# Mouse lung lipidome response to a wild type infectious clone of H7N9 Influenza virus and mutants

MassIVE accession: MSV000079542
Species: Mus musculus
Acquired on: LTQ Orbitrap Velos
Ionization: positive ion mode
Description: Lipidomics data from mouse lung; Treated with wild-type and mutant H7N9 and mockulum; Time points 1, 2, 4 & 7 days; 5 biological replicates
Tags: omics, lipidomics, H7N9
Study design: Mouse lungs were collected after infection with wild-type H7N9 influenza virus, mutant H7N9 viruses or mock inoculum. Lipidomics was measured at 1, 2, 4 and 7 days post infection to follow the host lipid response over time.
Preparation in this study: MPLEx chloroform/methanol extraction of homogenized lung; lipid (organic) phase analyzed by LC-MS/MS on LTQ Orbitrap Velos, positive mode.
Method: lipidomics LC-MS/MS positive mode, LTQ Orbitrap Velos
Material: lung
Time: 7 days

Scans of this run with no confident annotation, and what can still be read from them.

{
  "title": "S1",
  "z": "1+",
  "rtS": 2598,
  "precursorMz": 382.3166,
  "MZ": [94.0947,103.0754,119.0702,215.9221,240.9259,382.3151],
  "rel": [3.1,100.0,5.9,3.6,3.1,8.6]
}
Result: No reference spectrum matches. Formula: undetermined. Low-mass fragments fit 119.0702 C5H11O3+, 103.0754 C5H11O2+.

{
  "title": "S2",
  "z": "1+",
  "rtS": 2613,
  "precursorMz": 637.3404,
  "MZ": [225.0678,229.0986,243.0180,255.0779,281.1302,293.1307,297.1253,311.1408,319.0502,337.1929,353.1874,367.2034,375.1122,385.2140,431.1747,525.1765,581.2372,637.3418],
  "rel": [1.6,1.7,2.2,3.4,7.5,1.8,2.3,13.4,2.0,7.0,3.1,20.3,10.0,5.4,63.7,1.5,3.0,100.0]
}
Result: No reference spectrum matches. Ranked ion formulas (unconfirmed): C34H55O7P2+, score 0.34.

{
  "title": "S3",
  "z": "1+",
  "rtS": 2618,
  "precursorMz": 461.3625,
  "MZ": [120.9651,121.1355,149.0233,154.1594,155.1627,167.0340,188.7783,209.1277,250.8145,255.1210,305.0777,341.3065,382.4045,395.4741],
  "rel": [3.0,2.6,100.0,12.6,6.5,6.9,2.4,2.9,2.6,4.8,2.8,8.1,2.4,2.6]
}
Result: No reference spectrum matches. Ranked ion formulas (unconfirmed): C29H49O4+, score 0.58. If C29H49O4+: main product ions: 341.3065 C21H41O3+, 167.0340 C8H7O4+, 149.0233 C8H5O3+.
